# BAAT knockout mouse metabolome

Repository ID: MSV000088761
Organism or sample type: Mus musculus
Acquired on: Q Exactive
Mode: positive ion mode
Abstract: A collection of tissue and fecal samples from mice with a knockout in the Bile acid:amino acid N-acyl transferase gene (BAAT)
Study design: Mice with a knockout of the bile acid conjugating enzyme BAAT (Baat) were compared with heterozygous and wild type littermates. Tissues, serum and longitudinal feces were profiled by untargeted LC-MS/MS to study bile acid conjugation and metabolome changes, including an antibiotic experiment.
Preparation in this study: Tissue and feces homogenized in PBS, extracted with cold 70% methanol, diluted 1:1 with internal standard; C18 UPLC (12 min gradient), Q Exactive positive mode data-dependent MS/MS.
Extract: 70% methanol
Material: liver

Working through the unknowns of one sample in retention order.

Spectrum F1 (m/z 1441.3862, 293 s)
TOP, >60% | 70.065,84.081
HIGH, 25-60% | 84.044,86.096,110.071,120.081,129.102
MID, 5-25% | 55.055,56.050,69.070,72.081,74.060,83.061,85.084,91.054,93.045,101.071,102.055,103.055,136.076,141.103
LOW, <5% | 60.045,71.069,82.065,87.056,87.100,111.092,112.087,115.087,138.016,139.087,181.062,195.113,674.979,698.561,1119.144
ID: Low-mass fragments fit 141.103 C7H13N2O+, 136.076 C8H10NO+, 110.071 C5H8N3+, 103.055 C8H7+, 102.055 C4H8NO2+, 101.071 C4H9N2O+, 93.045 C5H5N2+, 91.054 C7H7+, 86.096 C5H12N+, 84.081 C5H10N+, 84.044 C4H6NO+, 83.061 C4H7N2+, 74.060 C3H8NO+, 72.081 C4H10N+, 70.065 C4H8N+, 69.070 C5H9+, 56.050 C3H6N+, 55.055 C4H7+. Commonly read as 110.071 (histidine immonium), 86.096 (leucine or isoleucine immonium), 84.081 (lysine or pipecolate immonium), though other structures fit. Formula: undetermined. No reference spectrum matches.

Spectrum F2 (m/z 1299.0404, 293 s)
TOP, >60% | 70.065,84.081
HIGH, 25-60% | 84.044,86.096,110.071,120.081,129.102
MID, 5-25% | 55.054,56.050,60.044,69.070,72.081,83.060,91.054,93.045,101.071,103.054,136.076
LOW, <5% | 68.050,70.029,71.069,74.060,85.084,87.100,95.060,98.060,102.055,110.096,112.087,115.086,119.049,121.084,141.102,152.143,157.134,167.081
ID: Low-mass fragments fit 136.076 C8H10NO+, 110.071 C5H8N3+, 103.054 C8H7+, 101.071 C4H9N2O+, 93.045 C5H5N2+, 91.054 C7H7+, 86.096 C5H12N+, 84.081 C5H10N+, 84.044 C4H6NO+, 83.060 C4H7N2+, 72.081 C4H10N+, 70.065 C4H8N+, 69.070 C5H9+, 60.044 C2H6NO+, 56.050 C3H6N+, 55.054 C4H7+. Commonly read as 110.071 (histidine immonium), 86.096 (leucine or isoleucine immonium), 84.081 (lysine or pipecolate immonium), though other structures fit. Formula: undetermined. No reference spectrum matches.

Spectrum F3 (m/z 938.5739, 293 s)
TOP, >60% | 70.065 [C4H8N+],84.081 [C5H10N+]
HIGH, 25-60% | 72.081 [C4H10N+],84.044 [C4H6NO+],86.096 [C5H12N+],110.071 [C5H8N3+],120.081,129.102
MID, 5-25% | 55.054 [C4H7+],56.050 [C3H6N+],60.045 [C2H6NO+],69.070 [C5H9+],74.060 [C3H8NO+],83.060 [C4H7N2+],87.055 [C3H7N2O+],91.054 [C7H7+],91.063,101.071 [C4H9N2O+],102.055 [C4H8NO2+],103.054 [C8H7+],115.087 [C5H11N2O+],136.076 [C8H10NO+],159.092 [C10H11N2+]
LOW, <5% | 71.068,82.065,88.927,104.053 [C4H10NS+],112.087 [C5H10N3+],130.065 [C9H8N+],132.081 [C9H10N+],136.085,141.102,183.150,185.093,197.104,394.906
ID: Tentative composition C42H84N9O10S2+. Another ion of the same compound would help confirm this.

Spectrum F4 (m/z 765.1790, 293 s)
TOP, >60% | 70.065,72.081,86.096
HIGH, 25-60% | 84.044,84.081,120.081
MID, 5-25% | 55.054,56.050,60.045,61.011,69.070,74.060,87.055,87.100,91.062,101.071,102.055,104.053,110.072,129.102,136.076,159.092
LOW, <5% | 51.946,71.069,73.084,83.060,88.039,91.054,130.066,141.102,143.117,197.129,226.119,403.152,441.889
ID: Low-mass fragments fit 159.092 C10H11N2+, 136.076 C8H10NO+, 110.072 C5H8N3+, 102.055 C4H8NO2+, 101.071 C4H9N2O+, 87.055 C3H7N2O+, 86.096 C5H12N+, 84.081 C5H10N+, 84.044 C4H6NO+, 74.060 C3H8NO+, 72.081 C4H10N+, 70.065 C4H8N+, 69.070 C5H9+, 60.045 C2H6NO+, 56.050 C3H6N+, 55.054 C4H7+. Commonly read as 136.076 (tyrosine immonium), 110.072 (histidine immonium), 86.096 (leucine or isoleucine immonium), though other structures fit. Formula: undetermined. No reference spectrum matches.

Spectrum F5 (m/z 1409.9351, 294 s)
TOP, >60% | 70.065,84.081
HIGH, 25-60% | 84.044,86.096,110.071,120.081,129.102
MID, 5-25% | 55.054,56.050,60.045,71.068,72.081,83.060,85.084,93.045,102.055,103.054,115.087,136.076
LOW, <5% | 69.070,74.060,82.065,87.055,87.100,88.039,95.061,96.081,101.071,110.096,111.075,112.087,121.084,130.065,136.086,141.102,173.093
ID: Low-mass fragments fit 136.076 C8H10NO+, 115.087 C5H11N2O+, 110.071 C5H8N3+, 103.054 C8H7+, 102.055 C4H8NO2+, 93.045 C5H5N2+, 86.096 C5H12N+, 84.081 C5H10N+, 84.044 C4H6NO+, 83.060 C4H7N2+, 72.081 C4H10N+, 70.065 C4H8N+, 60.045 C2H6NO+, 56.050 C3H6N+, 55.054 C4H7+. Commonly read as 136.076 (tyrosine immonium), 110.071 (histidine immonium), 86.096 (leucine or isoleucine immonium), though other structures fit. Formula: undetermined. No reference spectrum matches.

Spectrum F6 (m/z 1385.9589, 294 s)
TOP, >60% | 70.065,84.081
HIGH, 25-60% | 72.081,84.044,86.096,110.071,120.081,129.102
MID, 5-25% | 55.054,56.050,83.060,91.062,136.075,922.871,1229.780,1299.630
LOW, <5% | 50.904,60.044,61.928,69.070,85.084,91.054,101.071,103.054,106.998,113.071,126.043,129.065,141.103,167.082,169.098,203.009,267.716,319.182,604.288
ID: Low-mass fragments fit 136.075 C8H10NO+, 110.071 C5H8N3+, 86.096 C5H12N+, 84.081 C5H10N+, 84.044 C4H6NO+, 83.060 C4H7N2+, 72.081 C4H10N+, 70.065 C4H8N+, 56.050 C3H6N+, 55.054 C4H7+. Commonly read as 110.071 (histidine immonium), 86.096 (leucine or isoleucine immonium), 84.081 (lysine or pipecolate immonium), though other structures fit. Formula: undetermined. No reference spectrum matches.

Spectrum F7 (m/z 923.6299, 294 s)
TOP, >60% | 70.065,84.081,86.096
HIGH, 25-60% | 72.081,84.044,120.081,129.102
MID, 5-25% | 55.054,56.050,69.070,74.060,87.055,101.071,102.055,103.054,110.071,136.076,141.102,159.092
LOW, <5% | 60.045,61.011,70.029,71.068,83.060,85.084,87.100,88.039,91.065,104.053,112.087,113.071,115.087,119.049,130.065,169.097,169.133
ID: Low-mass fragments fit 159.092 C10H11N2+, 141.102 C7H13N2O+, 136.076 C8H10NO+, 110.071 C5H8N3+, 103.054 C8H7+, 102.055 C4H8NO2+, 101.071 C4H9N2O+, 87.055 C3H7N2O+, 86.096 C5H12N+, 84.081 C5H10N+, 84.044 C4H6NO+, 74.060 C3H8NO+, 72.081 C4H10N+, 70.065 C4H8N+, 69.070 C5H9+, 56.050 C3H6N+, 55.054 C4H7+. Commonly read as 136.076 (tyrosine immonium), 110.071 (histidine immonium), 86.096 (leucine or isoleucine immonium), though other structures fit. Formula: undetermined. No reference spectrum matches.

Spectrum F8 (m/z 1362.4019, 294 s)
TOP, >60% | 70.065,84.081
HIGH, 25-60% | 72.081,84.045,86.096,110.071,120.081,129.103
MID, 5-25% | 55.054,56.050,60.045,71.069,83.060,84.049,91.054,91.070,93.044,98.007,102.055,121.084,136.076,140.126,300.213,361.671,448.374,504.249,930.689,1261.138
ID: Low-mass fragments fit 136.076 C8H10NO+, 110.071 C5H8N3+, 102.055 C4H8NO2+, 93.044 C5H5N2+, 91.054 C7H7+, 86.096 C5H12N+, 84.081 C5H10N+, 84.045 C4H6NO+, 83.060 C4H7N2+, 72.081 C4H10N+, 70.065 C4H8N+, 60.045 C2H6NO+, 56.050 C3H6N+, 55.054 C4H7+. Commonly read as 136.076 (tyrosine immonium), 110.071 (histidine immonium), 86.096 (leucine or isoleucine immonium), though other structures fit. Formula: undetermined. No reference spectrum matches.

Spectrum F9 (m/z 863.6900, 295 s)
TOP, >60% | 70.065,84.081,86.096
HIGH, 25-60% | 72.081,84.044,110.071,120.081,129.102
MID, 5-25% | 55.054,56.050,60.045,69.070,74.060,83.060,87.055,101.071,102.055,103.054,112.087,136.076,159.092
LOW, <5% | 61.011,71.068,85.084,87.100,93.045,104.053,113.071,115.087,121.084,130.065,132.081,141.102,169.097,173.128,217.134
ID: Low-mass fragments fit 159.092 C10H11N2+, 136.076 C8H10NO+, 112.087 C5H10N3+, 110.071 C5H8N3+, 103.054 C8H7+, 102.055 C4H8NO2+, 101.071 C4H9N2O+, 87.055 C3H7N2O+, 86.096 C5H12N+, 84.081 C5H10N+, 84.044 C4H6NO+, 83.060 C4H7N2+, 74.060 C3H8NO+, 72.081 C4H10N+, 70.065 C4H8N+, 69.070 C5H9+, 60.045 C2H6NO+, 56.050 C3H6N+, 55.054 C4H7+. Commonly read as 110.071 (histidine immonium), 86.096 (leucine or isoleucine immonium), 84.081 (lysine or pipecolate immonium), though other structures fit. Formula: undetermined. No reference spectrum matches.

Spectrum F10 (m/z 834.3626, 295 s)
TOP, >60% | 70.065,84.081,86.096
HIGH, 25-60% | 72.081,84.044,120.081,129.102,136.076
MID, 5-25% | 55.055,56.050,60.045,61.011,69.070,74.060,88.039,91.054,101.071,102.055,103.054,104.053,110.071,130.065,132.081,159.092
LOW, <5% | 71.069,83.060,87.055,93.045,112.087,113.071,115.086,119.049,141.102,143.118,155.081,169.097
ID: Low-mass fragments fit 159.092 C10H11N2+, 136.076 C8H10NO+, 132.081 C9H10N+, 130.065 C9H8N+, 110.071 C5H8N3+, 103.054 C8H7+, 102.055 C4H8NO2+, 101.071 C4H9N2O+, 91.054 C7H7+, 88.039 C3H6NO2+, 86.096 C5H12N+, 84.081 C5H10N+, 84.044 C4H6NO+, 74.060 C3H8NO+, 72.081 C4H10N+, 70.065 C4H8N+, 69.070 C5H9+, 60.045 C2H6NO+, 56.050 C3H6N+, 55.055 C4H7+. Commonly read as 136.076 (tyrosine immonium), 110.071 (histidine immonium), 86.096 (leucine or isoleucine immonium), though other structures fit. Formula: undetermined. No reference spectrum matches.

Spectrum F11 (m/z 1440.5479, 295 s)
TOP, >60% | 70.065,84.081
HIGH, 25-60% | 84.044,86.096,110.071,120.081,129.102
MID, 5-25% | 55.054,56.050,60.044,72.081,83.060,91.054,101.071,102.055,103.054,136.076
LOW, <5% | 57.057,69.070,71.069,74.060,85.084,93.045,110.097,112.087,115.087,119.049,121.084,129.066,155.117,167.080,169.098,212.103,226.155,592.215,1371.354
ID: Low-mass fragments fit 136.076 C8H10NO+, 110.071 C5H8N3+, 103.054 C8H7+, 102.055 C4H8NO2+, 101.071 C4H9N2O+, 91.054 C7H7+, 86.096 C5H12N+, 84.081 C5H10N+, 84.044 C4H6NO+, 83.060 C4H7N2+, 72.081 C4H10N+, 70.065 C4H8N+, 60.044 C2H6NO+, 56.050 C3H6N+, 55.054 C4H7+. Commonly read as 136.076 (tyrosine immonium), 110.071 (histidine immonium), 86.096 (leucine or isoleucine immonium), though other structures fit. Formula: undetermined. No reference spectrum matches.

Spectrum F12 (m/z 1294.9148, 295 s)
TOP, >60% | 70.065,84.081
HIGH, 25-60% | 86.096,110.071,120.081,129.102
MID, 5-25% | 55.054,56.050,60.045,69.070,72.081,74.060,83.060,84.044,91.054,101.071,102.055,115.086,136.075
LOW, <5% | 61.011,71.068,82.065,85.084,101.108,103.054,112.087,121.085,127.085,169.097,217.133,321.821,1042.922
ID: Low-mass fragments fit 115.086 C5H11N2O+, 110.071 C5H8N3+, 102.055 C4H8NO2+, 101.071 C4H9N2O+, 91.054 C7H7+, 86.096 C5H12N+, 84.081 C5H10N+, 84.044 C4H6NO+, 83.060 C4H7N2+, 74.060 C3H8NO+, 72.081 C4H10N+, 70.065 C4H8N+, 69.070 C5H9+, 60.045 C2H6NO+, 56.050 C3H6N+, 55.054 C4H7+. Commonly read as 110.071 (histidine immonium), 86.096 (leucine or isoleucine immonium), 84.081 (lysine or pipecolate immonium), though other structures fit. Formula: undetermined. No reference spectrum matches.

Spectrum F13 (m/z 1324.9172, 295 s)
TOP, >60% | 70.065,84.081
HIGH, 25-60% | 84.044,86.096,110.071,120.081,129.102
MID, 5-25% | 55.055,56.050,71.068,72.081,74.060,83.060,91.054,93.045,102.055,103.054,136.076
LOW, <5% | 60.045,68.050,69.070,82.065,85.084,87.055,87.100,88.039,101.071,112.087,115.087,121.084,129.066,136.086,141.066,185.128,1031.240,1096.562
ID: Low-mass fragments fit 136.076 C8H10NO+, 110.071 C5H8N3+, 103.054 C8H7+, 102.055 C4H8NO2+, 93.045 C5H5N2+, 91.054 C7H7+, 86.096 C5H12N+, 84.081 C5H10N+, 84.044 C4H6NO+, 83.060 C4H7N2+, 74.060 C3H8NO+, 72.081 C4H10N+, 70.065 C4H8N+, 56.050 C3H6N+, 55.055 C4H7+. Commonly read as 136.076 (tyrosine immonium), 110.071 (histidine immonium), 86.096 (leucine or isoleucine immonium), though other structures fit. Formula: undetermined. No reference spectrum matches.

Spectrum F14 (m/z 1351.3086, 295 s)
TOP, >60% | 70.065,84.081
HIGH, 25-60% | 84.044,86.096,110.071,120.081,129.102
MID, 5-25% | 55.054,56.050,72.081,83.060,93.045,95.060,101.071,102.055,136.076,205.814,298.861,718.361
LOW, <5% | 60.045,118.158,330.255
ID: Low-mass fragments fit 136.076 C8H10NO+, 110.071 C5H8N3+, 102.055 C4H8NO2+, 101.071 C4H9N2O+, 95.060 C5H7N2+, 93.045 C5H5N2+, 86.096 C5H12N+, 84.081 C5H10N+, 84.044 C4H6NO+, 83.060 C4H7N2+, 72.081 C4H10N+, 70.065 C4H8N+, 56.050 C3H6N+, 55.054 C4H7+. Commonly read as 136.076 (tyrosine immonium), 110.071 (histidine immonium), 86.096 (leucine or isoleucine immonium), though other structures fit. Formula: undetermined. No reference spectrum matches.

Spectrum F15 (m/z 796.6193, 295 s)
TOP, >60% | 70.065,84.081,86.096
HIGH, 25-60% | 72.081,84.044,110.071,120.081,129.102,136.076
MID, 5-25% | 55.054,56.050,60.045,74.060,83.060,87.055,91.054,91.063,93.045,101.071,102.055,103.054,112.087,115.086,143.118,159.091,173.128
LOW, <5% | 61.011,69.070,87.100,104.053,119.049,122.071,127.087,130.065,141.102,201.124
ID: Low-mass fragments fit 159.091 C10H11N2+, 143.118 C7H15N2O+, 136.076 C8H10NO+, 115.086 C5H11N2O+, 112.087 C5H10N3+, 110.071 C5H8N3+, 103.054 C8H7+, 102.055 C4H8NO2+, 101.071 C4H9N2O+, 93.045 C5H5N2+, 91.054 C7H7+, 87.055 C3H7N2O+, 86.096 C5H12N+, 84.081 C5H10N+, 84.044 C4H6NO+, 83.060 C4H7N2+, 74.060 C3H8NO+, 72.081 C4H10N+, 70.065 C4H8N+, 60.045 C2H6NO+, 56.050 C3H6N+, 55.054 C4H7+. Commonly read as 136.076 (tyrosine immonium), 110.071 (histidine immonium), 84.081 (lysine or pipecolate immonium), though other structures fit. Formula: undetermined. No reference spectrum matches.

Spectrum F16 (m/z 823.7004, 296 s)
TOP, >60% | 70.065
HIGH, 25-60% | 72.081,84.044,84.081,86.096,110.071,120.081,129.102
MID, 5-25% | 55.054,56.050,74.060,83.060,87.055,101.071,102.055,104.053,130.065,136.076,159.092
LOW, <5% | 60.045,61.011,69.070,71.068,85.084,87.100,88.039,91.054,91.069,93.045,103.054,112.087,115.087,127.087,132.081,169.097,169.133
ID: Low-mass fragments fit 159.092 C10H11N2+, 136.076 C8H10NO+, 130.065 C9H8N+, 110.071 C5H8N3+, 102.055 C4H8NO2+, 101.071 C4H9N2O+, 87.055 C3H7N2O+, 86.096 C5H12N+, 84.081 C5H10N+, 84.044 C4H6NO+, 83.060 C4H7N2+, 74.060 C3H8NO+, 72.081 C4H10N+, 70.065 C4H8N+, 56.050 C3H6N+, 55.054 C4H7+. Commonly read as 136.076 (tyrosine immonium), 110.071 (histidine immonium), 86.096 (leucine or isoleucine immonium), though other structures fit. Formula: undetermined. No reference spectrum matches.
